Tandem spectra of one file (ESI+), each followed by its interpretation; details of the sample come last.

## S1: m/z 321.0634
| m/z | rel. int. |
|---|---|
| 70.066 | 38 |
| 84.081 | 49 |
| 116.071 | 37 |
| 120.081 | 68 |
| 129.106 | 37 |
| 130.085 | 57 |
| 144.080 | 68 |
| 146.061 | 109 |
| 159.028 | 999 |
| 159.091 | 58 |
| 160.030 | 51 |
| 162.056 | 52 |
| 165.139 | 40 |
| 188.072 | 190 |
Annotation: Tentatively 5'-Methylthioinosine, CSCC1OC(n2cnc3c(=O)[nH]cnc32)C(O)C1O or a related isomer (C11H14N4O4S, [M+Na]+). Retention 143 s.
Candidates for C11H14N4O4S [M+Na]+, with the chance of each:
  5'-Methylthioinosine, CSCC1OC(n2cnc3c(=O)[nH]cnc32)C(O)C1O (0.21)
  other (0.79)
Fragment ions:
  84.081 C5H10N+
  120.081 C8H10N+
  144.080 C10H10N+ loss of CH4N3NaO4S
  146.061 C9H8NO+ loss of C2H6N3NaO3S
  159.028 C5H4N4NaO+ loss of C6H10O3S
  159.091 C10H11N2+ loss of CH3N2NaO4S
  162.056 C9H8NO2+ loss of C2H6N3NaO2S

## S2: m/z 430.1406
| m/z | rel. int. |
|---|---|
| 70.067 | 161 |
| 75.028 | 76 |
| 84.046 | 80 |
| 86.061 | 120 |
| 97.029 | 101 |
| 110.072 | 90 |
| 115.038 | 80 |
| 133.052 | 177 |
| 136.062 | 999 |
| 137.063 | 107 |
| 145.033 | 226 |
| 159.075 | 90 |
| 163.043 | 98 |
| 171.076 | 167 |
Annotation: By mass alone: 136.062 C5H6N5+. Retention 144 s.

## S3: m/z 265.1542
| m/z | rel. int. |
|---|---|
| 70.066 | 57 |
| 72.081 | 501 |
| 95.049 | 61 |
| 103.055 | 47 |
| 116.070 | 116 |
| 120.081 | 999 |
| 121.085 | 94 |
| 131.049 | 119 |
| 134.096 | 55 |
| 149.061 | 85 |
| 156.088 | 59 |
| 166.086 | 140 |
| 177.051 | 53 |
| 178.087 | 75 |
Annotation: C14H21N2O3+; most likely C14H20N2O3 as [M+H]+. No structure assigned. Class: Carboxylic acids and derivatives. Retention 158 s.
Candidates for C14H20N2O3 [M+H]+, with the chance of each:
  Valylphenylalanine, CC(C)C(N)C(=O)NC(Cc1ccccc1)C(=O)O (0.10)
  other (0.90)
Fragment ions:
  72.081 C4H10N+ loss of C10H11NO3
  95.049 C6H7O+ loss of C8H14N2O2
  103.055 C8H7+ loss of C6H14N2O3
  116.070 C5H10NO2+ loss of C9H11NO
  120.081 C8H10N+ loss of C6H11NO3
  131.049 C9H7O+ loss of C5H14N2O2
  166.086 C9H12NO2+ loss of C5H9NO
  178.087 C10H12NO2+ loss of C4H9NO

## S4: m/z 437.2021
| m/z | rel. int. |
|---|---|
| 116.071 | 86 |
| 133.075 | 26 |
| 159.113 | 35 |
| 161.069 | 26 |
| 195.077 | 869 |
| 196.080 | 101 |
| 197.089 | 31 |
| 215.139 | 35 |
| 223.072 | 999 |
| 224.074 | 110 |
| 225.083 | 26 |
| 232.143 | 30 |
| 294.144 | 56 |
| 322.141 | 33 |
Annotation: Ion formula probably C20H29N4O7+. Retention 158 s.
Fragment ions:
  116.071 C5H10NO2+
  195.077 C9H11N2O3+
  223.072 C10H11N2O4+
  294.144 C14H20N3O4+ loss of C6H9NO3

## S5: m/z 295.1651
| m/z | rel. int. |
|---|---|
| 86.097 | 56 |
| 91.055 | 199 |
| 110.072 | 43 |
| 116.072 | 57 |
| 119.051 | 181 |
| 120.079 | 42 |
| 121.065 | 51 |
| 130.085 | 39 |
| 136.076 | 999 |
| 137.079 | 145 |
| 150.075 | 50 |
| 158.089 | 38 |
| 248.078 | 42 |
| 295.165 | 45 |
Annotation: C15H23N2O4+; most likely C15H22N2O4 as [M+H]+. No structure assigned. Class: Carboxylic acids and derivatives. A better scan would help confirm this. Retention 159 s.
Candidates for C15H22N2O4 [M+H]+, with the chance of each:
  H-Tyr-Ile-OH, CCC(C)C(NC(=O)C(N)Cc1ccc(O)cc1)C(=O)O (0.21)
  H-Tyr-Leu-OH, CC(C)CC(NC(=O)C(N)Cc1ccc(O)cc1)C(=O)O (0.11)
  other (0.68)
Fragment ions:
  86.097 C5H12N+
  121.065 C8H9O+ loss of C7H14N2O3
  136.076 C8H10NO+ loss of C7H13NO3
  295.165 C15H23N2O4+ precursor

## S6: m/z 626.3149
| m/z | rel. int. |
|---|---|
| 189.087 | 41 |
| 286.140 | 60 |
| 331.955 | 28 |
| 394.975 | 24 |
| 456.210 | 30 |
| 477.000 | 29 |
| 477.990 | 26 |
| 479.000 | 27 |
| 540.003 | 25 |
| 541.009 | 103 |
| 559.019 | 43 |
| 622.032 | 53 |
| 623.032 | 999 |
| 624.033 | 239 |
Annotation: Ion formula probably C27H44N7O10+. This spectrum alone may not be enough to confirm it. Much of the strong signal is not assigned to this ion. Retention 163 s.

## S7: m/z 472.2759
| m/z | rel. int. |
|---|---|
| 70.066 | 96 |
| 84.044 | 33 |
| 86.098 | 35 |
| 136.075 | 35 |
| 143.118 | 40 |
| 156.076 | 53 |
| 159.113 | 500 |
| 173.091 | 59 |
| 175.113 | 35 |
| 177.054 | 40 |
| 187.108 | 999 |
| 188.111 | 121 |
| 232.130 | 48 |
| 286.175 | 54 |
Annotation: Ion formula probably C21H38N5O7+. Retention 167 s.
Fragment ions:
  70.066 C4H8N+
  143.118 C7H15N2O+
  159.113 C7H15N2O2+
  177.054 C10H9O3+
  187.108 C8H15N2O3+
  232.130 C9H18N3O4+

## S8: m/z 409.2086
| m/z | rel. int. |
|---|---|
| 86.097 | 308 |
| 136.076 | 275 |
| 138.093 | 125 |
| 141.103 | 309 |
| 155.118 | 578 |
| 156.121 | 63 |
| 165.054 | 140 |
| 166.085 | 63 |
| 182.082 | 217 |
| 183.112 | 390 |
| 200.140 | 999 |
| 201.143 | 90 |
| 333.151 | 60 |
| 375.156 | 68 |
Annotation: Tentatively Asn-Leu-Tyr, CC(C)CC(NC(=O)C(N)CC(N)=O)C(=O)NC(Cc1ccc(O)cc1)C(=O)O or a related isomer (C19H28N4O6, [M+H]+). Class: Polypeptides. Retention 169 s.
Candidates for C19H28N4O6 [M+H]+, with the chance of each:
  Asn-Leu-Tyr, CC(C)CC(NC(=O)C(N)CC(N)=O)C(=O)NC(Cc1ccc(O)cc1)C(=O)O (0.42)
  Asn-Ile-Tyr, CCC(C)C(NC(=O)C(N)CC(N)=O)C(=O)NC(Cc1ccc(O)cc1)C(=O)O (0.10)
  other (0.48)
Fragment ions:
  86.097 C5H12N+
  136.076 C8H10NO+
  141.103 C7H13N2O+
  155.118 C8H15N2O+
  165.054 C7H7N3O2+•
  182.082 C9H12NO3+
  200.140 C9H18N3O2+

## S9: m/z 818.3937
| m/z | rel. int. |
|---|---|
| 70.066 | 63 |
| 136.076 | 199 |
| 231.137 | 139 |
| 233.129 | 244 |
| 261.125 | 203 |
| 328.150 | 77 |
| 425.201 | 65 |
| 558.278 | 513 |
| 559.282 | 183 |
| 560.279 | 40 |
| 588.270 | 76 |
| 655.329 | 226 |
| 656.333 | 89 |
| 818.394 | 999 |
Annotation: Ion formula probably C38H56N7O13+. Retention 169 s.
Fragment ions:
  70.066 C4H8N+
  136.076 C8H10NO+
  231.137 C11H15N6+
  233.129 C13H17N2O2+
  558.278 C24H40N5O10+
  588.270 C30H40N2O10+•
  655.329 C29H47N6O11+ loss of C9H9NO2
  818.394 C38H56N7O13+ precursor

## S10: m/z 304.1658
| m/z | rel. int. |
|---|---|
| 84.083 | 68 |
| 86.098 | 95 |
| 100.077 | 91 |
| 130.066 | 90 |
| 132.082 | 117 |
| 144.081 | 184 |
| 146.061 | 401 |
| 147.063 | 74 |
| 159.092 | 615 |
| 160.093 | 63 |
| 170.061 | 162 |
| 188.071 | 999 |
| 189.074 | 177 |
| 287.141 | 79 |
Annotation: Tentatively Val-trp, CC(C)C(N)C(=O)NC(Cc1c[nH]c2ccccc12)C(=O)O or a related isomer (C16H21N3O3, [M+H]+). Class: Carboxylic acids and derivatives. Retention 172 s.
Candidates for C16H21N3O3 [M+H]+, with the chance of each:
  Val-trp, CC(C)C(N)C(=O)NC(Cc1c[nH]c2ccccc12)C(=O)O (0.61)
  2-(2-aminopentanoylamino)-3-(1H-indol-3-yl)propanoic acid, CCCC(N)C(=O)NC(Cc1c[nH]c2ccccc12)C(=O)O (0.07)
  tryptophylvaline, CC(C)C(NC(=O)C(N)Cc1c[nH]c2ccccc12)C(=O)O (0.04)
  other (0.28)
Fragment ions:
  86.098 C5H12N+
  130.066 C9H8N+ loss of C7H14N2O3
  132.082 C9H10N+ loss of C7H12N2O3
  144.081 C10H10N+ loss of C6H12N2O3
  159.092 C10H11N2+ loss of C6H11NO3
  170.061 C11H8NO+ loss of C5H14N2O2
  188.071 C11H10NO2+ loss of C5H12N2O

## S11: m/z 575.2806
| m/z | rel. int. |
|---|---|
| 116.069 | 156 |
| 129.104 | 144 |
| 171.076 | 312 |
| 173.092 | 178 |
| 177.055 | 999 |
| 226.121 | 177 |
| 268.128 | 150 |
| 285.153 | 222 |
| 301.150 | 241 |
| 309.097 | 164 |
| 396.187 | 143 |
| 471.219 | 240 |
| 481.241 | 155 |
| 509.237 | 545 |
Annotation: By mass alone: 173.092 C7H13N2O3+, 171.076 C7H11N2O3+. Retention 172 s.

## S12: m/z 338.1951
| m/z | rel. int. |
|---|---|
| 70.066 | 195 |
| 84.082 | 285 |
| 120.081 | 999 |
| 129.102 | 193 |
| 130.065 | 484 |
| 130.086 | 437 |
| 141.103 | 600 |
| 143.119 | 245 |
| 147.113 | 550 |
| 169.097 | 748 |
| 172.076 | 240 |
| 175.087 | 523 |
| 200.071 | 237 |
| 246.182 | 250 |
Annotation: By mass alone: 147.113 C6H15N2O2+, 143.119 C7H15N2O+, 141.103 C7H13N2O+, 130.086 C6H12NO2+, 130.065 C9H8N+, 129.102 C6H13N2O+, 120.081 C8H10N+, 70.066 C4H8N+. Retention 174 s.

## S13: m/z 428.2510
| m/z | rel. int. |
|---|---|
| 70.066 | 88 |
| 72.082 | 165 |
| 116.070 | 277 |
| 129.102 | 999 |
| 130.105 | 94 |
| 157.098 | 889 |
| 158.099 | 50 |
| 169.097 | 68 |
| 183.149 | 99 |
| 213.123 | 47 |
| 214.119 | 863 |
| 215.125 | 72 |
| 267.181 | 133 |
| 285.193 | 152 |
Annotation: Tentatively CC(C)C(NC(=O)CN)C(=O)NCC(=O)NC(C(=O)N1CCCC1C(=O)O)C(C)C or a related isomer (C19H33N5O6, [M+H]+). Class: Polypeptides. Retention 174 s.
Candidates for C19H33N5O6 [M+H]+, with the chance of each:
  CC(C)C(NC(=O)CN)C(=O)NCC(=O)NC(C(=O)N1CCCC1C(=O)O)C(C)C (0.61)
  other (0.39)
Fragment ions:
  70.066 C4H8N+
  72.082 C4H10N+
  116.070 C5H10NO2+
  129.102 C6H13N2O+
  157.098 C7H13N2O2+
  169.097 C8H13N2O2+
  183.149 C10H19N2O+
  213.123 C10H17N2O3+
  214.119 C9H16N3O3+
  285.193 C13H25N4O3+ loss of C6H9NO3

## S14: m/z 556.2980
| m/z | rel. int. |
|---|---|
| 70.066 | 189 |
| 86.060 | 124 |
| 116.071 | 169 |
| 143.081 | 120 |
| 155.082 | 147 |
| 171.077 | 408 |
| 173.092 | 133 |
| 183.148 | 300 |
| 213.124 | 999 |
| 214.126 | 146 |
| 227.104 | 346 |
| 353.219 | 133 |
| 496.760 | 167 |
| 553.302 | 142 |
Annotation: Ion formula probably C25H42N5O9+. Retention 175 s.
Fragment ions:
  70.066 C4H8N+
  86.060 C4H8NO+
  116.071 C5H10NO2+
  143.081 C6H11N2O2+
  155.082 C7H11N2O2+
  171.077 C7H11N2O3+
  173.092 C7H13N2O3+
  213.124 C10H17N2O3+
  353.219 C17H29N4O4+

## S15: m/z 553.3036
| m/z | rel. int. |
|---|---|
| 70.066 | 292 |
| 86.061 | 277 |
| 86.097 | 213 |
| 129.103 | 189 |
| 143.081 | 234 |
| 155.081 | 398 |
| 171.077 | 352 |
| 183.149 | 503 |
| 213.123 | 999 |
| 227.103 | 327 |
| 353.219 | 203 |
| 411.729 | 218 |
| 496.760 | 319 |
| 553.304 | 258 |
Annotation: By mass alone: 171.077 C7H11N2O3+, 143.081 C6H11N2O2+, 129.103 C6H13N2O+, 86.097 C5H12N+. Retention 176 s.

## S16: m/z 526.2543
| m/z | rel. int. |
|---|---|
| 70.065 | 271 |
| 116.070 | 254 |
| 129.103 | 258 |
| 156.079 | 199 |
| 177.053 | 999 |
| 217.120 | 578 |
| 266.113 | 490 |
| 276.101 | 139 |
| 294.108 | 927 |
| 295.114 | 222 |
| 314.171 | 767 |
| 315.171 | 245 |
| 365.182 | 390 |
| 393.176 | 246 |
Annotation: By mass alone: 70.065 C4H8N+. Retention 177 s.

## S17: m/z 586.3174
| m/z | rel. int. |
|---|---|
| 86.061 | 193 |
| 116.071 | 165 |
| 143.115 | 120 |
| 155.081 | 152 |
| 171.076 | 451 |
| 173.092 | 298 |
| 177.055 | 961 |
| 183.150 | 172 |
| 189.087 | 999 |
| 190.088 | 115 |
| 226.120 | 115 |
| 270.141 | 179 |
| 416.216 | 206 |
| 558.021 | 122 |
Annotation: Ion formula probably C25H44N7O9+. A better scan would help confirm this. Retention 178 s.
Fragment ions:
  86.061 C4H8NO+
  116.071 C5H10NO2+
  155.081 C5H9N5O+•
  171.076 C7H11N2O3+
  173.092 C7H13N2O3+
  177.055 C10H9O3+
  183.150 C10H19N2O+
  189.087 C7H13N2O4+
  226.120 C10H16N3O3+
  270.141 C7H20N5O6+
  416.216 C19H32N2O8+•

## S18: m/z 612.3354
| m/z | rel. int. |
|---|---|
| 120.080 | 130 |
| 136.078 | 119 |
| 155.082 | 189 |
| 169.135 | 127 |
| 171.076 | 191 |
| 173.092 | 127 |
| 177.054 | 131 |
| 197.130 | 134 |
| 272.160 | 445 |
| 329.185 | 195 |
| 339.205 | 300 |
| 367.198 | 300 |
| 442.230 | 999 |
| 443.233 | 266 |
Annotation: Ion formula probably C27H46N7O9+. Retention 179 s.
Fragment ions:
  120.080 C8H10N+
  155.082 C7H11N2O2+
  171.076 C7H11N2O3+
  173.092 C7H13N2O3+
  177.054 C8H7N3O2+•
  197.130 C10H17N2O2+
  272.160 C12H22N3O4+
  442.230 C19H32N5O7+ loss of C8H14N2O2

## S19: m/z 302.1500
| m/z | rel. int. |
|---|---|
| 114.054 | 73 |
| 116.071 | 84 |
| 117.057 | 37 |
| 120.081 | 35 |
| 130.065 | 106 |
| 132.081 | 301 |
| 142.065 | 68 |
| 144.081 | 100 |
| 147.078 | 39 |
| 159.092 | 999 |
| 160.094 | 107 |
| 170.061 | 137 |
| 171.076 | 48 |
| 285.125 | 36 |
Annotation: Likely trp-pro, NC(Cc1c[nH]c2ccccc12)C(=O)N1CCCC1C(=O)O or a close isomer (C16H19N3O3, [M+H]+). Class: Carboxylic acids and derivatives. Retention 180 s.
Candidates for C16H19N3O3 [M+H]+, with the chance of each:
  trp-pro, NC(Cc1c[nH]c2ccccc12)C(=O)N1CCCC1C(=O)O (0.83)
  other (0.17)
Fragment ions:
  114.054 C5H8NO2+ loss of C11H12N2O
  116.071 C5H10NO2+ loss of C11H10N2O
  130.065 C9H8N+ loss of C7H12N2O3
  132.081 C9H10N+ loss of C7H10N2O3
  142.065 C10H8N+ loss of C6H12N2O3
  144.081 C10H10N+ loss of C6H10N2O3
  159.092 C10H11N2+ loss of C6H9NO3
  170.061 C11H8NO+ loss of C5H12N2O2
  171.076 C7H11N2O3+ loss of C9H9N

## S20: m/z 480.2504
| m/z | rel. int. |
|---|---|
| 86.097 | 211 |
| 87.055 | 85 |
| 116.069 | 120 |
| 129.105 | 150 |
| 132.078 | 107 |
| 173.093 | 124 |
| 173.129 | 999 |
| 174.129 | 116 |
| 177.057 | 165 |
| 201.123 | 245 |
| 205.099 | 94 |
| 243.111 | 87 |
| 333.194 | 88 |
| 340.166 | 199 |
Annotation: By mass alone: 173.129 C8H17N2O2+, 87.055 C3H7N2O+. Retention 182 s.

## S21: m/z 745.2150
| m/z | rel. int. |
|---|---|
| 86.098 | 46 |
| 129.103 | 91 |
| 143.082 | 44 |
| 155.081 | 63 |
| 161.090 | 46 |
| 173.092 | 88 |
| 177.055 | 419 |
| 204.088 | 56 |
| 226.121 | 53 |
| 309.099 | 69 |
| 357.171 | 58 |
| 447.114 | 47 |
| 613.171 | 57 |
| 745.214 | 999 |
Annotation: By mass alone: 173.092 C7H13N2O3+, 143.082 C6H11N2O2+. Retention 185 s.

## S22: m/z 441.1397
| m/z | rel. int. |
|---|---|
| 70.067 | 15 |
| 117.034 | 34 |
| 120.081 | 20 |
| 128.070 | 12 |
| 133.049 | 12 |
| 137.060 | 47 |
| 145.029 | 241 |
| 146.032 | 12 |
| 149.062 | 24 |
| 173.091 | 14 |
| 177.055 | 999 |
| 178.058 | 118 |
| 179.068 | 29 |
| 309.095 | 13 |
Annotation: Ion formula probably C20H25O11+. Retention 185 s.
Candidates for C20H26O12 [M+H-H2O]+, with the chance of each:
  COc1cc(C=CC(=O)OC2C(OCC3OC(O)C(O)C3O)OC(CO)C2O)ccc1O (0.07)
  COc1cc(C=CC(=O)OC2C(OCC(O)C(O)C(O)C=O)OC(CO)C2O)ccc1O (0.05)
  COc1cc(C=CC(=O)OCC2OC(OC3C(O)COC(O)C3O)C(O)C2O)ccc1O (0.04)
  COc1cc(C=CC(=O)OCC2OC(O)C(OC3OCC(O)C(O)C3O)C2O)ccc1O (0.04)
  2'-(E)-Feruloyl-3-(arabinosylxylose), COc1cc(C=CC(=O)OC2C(OC3C(O)COC(O)C3O)OC(CO)C2O)ccc1O (0.03)
  other (0.77)
Fragment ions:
  137.060 C8H9O2+
  145.029 C9H5O2+
  177.055 C10H9O3+

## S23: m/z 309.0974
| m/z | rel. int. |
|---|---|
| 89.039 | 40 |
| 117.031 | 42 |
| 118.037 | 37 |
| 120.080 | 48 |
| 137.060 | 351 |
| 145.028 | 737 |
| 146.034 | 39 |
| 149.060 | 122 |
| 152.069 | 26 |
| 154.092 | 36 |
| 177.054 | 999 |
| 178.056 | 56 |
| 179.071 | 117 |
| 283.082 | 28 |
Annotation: C15H17O7+; most likely C15H16O7 as [M+H]+. No structure assigned. Class: Cinnamic acids and derivatives. Retention 186 s.
Fragment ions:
  137.060 C8H9O2+ loss of C7H8O5
  145.028 C9H5O2+ loss of C6H12O5
  149.060 C9H9O2+ loss of C6H8O5
  177.054 C10H9O3+ loss of C5H8O4
  179.071 C10H11O3+ loss of C5H6O4

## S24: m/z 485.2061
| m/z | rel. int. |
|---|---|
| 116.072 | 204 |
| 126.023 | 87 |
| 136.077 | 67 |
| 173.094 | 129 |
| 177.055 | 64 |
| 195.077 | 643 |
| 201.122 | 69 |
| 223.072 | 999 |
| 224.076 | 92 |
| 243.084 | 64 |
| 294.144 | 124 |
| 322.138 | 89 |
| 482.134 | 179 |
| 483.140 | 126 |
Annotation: Unknown. Retention 188 s.

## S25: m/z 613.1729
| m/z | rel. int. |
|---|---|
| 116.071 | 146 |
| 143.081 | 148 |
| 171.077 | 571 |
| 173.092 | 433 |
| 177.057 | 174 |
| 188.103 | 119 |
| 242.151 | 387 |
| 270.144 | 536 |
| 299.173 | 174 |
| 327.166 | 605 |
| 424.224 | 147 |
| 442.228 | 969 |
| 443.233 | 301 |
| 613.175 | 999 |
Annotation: Ion formula probably C25H34NaO16+. A better scan would help confirm this. Retention 188 s.

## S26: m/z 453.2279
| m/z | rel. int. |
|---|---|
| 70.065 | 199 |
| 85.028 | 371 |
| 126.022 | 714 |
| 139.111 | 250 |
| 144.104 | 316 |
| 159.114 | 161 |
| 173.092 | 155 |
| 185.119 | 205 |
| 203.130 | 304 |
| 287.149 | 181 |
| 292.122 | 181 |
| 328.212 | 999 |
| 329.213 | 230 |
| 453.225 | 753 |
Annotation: C19H37N2O8S+; most likely C19H36N2O8S as [M+H]+. No structure assigned. Retention 190 s.
Candidates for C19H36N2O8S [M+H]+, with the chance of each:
  C[N+](C)(C)CC(CC(=O)[O-])OC(=O)CCCCCCCCC(=O)NCCS(=O)(=O)O (in silico) (0.21)
  other (0.79)
Fragment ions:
  70.065 C4H8N+
  85.028 C4H5O2+
  126.022 C2H8NO3S+
  139.111 C9H15O+
  159.114 C7H15N2O2+
  173.092 C7H13N2O3+
  185.119 C10H17O3+
  287.149 C14H23O6+ loss of C5H14N2O2S
  292.122 C12H22NO5S+ loss of C7H15NO3
  328.212 C17H30NO5+ loss of C2H7NO3S
  453.225 C19H37N2O8S+ precursor

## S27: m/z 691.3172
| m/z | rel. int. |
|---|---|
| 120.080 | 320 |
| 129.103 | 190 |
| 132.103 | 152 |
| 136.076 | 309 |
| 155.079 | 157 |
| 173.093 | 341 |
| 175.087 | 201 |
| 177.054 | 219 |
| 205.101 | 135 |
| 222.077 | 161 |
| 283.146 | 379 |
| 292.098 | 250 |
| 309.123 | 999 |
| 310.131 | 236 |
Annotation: Ion formula probably C33H47N4O12+. A better scan would help confirm this. Retention 198 s.
Fragment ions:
  129.103 C6H13N2O+
  136.076 C8H10NO+
  173.093 C7H13N2O3+
  175.087 C10H11N2O+
  177.054 C10H9O3+
  205.101 C16H13+
  222.077 C11H12NO4+
  283.146 C17H19N2O2+
  292.098 C18H14NO3+
  309.123 C18H17N2O3+
  310.131 C18H18N2O3+•

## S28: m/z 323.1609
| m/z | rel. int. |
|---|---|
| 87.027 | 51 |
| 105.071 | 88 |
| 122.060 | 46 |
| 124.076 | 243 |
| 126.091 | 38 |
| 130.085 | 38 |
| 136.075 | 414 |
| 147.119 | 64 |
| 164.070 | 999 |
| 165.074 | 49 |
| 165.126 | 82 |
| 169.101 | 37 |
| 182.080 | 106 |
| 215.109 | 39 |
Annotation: Ion formula probably C16H23N2O5+. This spectrum alone may not be enough to confirm it. Retention 202 s.
Fragment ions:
  105.071 C8H9+
  122.060 C7H8NO+
  124.076 C7H10NO+ loss of C9H13NO4
  136.075 C8H10NO+ loss of C8H13NO4
  164.070 C9H10NO2+ loss of C7H13NO3

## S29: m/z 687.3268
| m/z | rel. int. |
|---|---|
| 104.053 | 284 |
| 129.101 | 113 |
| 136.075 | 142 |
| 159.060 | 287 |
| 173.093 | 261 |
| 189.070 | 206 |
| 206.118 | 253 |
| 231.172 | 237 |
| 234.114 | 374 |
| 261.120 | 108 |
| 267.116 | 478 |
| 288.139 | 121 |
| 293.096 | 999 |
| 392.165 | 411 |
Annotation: Unassigned. Retention 203 s.

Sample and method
Organism or sample type: Acinonyx jubatus
Acquired on: maXis
Study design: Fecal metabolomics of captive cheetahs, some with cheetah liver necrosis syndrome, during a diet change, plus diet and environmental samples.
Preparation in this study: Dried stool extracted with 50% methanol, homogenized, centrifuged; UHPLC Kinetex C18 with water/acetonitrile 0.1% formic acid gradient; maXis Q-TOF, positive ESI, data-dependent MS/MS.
Sample: health: unhealthy (liver necrosis syndrome or other condition); treatment: pre-transition diet; material: feces
Dataset: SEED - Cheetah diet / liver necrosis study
